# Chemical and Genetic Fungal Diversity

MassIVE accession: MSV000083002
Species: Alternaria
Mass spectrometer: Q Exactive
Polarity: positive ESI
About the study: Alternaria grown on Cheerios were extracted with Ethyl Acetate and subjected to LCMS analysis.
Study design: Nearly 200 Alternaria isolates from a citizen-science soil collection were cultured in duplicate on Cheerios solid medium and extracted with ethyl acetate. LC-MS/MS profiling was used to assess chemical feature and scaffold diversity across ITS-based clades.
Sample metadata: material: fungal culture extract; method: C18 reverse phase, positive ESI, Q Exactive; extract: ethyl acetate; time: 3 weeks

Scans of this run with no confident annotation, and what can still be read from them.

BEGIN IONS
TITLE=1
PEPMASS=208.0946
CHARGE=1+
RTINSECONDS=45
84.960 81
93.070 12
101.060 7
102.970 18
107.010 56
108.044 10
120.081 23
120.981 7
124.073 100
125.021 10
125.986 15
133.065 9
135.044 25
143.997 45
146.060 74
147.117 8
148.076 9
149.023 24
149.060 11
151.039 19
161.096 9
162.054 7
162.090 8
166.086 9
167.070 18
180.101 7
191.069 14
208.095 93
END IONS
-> Mass differences fit NH3 to 191.069. The ion is C9H15NNaO3+. Another ion of the same compound would help confirm this.

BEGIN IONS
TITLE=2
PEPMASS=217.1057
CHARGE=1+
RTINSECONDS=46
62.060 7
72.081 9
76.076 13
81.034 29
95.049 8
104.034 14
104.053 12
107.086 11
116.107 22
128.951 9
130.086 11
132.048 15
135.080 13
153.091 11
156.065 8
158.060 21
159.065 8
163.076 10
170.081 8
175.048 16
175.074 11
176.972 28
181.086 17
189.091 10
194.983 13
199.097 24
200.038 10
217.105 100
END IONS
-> Low-mass fragments fit 153.091 C9H13O2+, 107.086 C8H11+, 81.034 C5H5O+, 76.076 C3H10NO+, 72.081 C4H10N+. No confident formula. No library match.

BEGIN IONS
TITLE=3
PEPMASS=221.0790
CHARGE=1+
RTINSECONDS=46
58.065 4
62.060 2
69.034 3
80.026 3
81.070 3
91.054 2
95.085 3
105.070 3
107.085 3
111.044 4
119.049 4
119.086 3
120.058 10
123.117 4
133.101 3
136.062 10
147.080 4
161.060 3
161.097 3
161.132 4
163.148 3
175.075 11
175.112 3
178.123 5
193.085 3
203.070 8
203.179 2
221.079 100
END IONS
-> Mass differences fit CO to 193.085. Tentative composition C10H14NaO4+.

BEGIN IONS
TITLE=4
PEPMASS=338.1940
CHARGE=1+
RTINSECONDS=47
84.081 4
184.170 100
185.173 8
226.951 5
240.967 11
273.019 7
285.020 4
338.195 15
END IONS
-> Tentative composition C16H29NNaO5+. Another ion of the same compound would help confirm this.

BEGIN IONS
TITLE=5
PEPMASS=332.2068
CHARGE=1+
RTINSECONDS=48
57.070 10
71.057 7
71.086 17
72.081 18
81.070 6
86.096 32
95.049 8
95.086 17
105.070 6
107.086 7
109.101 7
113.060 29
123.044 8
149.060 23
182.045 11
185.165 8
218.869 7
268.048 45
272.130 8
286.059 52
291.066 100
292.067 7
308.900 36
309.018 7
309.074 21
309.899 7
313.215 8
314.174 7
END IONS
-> Tentative composition C16H30NO6+. A better scan would help confirm this.

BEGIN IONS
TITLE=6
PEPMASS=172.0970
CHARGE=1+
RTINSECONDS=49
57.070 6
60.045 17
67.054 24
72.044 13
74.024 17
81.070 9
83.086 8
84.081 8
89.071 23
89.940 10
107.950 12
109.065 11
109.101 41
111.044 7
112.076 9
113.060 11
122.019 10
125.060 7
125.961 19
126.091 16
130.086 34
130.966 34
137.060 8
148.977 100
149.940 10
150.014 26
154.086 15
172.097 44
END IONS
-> Mass differences fit H2O to 154.086, C2H2O to 130.086, CH2O2 to 126.091. Fragments: 154.086 C8H12NO2+, 130.086 C6H12NO2+, 126.091 C7H12NO+, 74.024 C2H4NO2+, 67.054 C5H7+, 60.045 C2H6NO+. Tentative composition C8H14NO3+.

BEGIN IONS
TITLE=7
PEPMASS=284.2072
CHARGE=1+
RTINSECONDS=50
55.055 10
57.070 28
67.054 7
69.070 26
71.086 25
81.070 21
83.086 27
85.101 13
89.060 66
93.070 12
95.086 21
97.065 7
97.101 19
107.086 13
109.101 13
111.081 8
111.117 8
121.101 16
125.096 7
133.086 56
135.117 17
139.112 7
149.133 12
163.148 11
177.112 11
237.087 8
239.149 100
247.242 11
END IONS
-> Mass differences fit C2H7N to 239.149. Peaks explained: 239.149 C10H23O6+, 89.060 C4H9O2+. C12H30NO6+; most likely C12H26O6 as [M+NH4]+. No structure assigned.
Ranked candidates for C12H26O6 [M+NH4]+: 3,6,9,12,15-Pentaoxaheptadecan-1-ol, CCOCCOCCOCCOCCOCCO, p=11%; none of these, p=89%

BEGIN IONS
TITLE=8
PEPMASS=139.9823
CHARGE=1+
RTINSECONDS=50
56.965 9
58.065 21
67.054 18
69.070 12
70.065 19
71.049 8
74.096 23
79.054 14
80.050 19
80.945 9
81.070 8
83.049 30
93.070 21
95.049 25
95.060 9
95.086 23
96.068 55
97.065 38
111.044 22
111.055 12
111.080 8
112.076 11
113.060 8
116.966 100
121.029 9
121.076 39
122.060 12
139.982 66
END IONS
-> No confident formula. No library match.

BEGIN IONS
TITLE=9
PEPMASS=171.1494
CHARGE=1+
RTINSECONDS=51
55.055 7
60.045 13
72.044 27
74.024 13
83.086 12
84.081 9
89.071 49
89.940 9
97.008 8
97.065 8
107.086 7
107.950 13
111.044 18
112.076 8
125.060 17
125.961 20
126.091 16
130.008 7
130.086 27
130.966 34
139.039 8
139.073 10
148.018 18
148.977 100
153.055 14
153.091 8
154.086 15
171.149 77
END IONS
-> Mass differences fit C2H7N to 126.091. Tentative composition C9H19N2O+. Some main peaks are unassigned, so the spectrum may be mixed.

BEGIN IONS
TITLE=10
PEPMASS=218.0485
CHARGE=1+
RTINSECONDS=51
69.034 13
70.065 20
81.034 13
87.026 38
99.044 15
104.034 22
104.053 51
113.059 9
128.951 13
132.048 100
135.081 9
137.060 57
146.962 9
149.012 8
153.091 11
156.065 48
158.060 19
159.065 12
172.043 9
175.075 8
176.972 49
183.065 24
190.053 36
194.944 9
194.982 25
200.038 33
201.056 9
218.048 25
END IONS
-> Mass differences fit H2O to 200.038, CO to 190.053, C3H2O3 to 132.048. Tentative composition C8H12NO4S+.

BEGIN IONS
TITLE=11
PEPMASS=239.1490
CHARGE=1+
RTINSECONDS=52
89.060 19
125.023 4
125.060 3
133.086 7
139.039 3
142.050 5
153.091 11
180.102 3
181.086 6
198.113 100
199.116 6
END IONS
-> Tentative composition C10H23O6+. Some main peaks are unassigned, so the spectrum may be mixed.

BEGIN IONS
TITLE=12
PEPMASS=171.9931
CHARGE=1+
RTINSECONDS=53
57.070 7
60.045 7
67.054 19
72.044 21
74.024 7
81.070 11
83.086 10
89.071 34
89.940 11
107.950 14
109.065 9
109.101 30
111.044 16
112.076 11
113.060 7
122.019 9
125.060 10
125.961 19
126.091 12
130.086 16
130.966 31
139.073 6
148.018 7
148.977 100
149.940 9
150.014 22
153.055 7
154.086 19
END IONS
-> Reads as iron adduct ion (FeC4H8N2O2+).

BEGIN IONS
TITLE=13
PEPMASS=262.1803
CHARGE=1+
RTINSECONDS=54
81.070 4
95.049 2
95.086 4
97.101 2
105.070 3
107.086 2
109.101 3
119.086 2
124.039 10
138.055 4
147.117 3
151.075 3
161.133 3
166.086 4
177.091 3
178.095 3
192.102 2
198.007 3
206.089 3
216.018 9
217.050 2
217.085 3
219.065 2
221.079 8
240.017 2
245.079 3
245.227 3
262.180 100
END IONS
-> Tentative composition C16H24NO2+.

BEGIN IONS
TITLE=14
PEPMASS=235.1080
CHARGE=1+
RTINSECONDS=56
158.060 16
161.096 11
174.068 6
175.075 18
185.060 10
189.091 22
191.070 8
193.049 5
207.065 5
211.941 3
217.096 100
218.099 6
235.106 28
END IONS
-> Tentative composition C12H15N2O3+. A better scan would help confirm this.

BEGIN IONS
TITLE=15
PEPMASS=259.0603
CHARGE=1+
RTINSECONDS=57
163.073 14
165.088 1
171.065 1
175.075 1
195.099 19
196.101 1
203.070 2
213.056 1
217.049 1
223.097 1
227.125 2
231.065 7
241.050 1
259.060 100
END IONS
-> Mass differences fit CO to 231.065. The ion is C14H11O5+. A better scan would help confirm this.
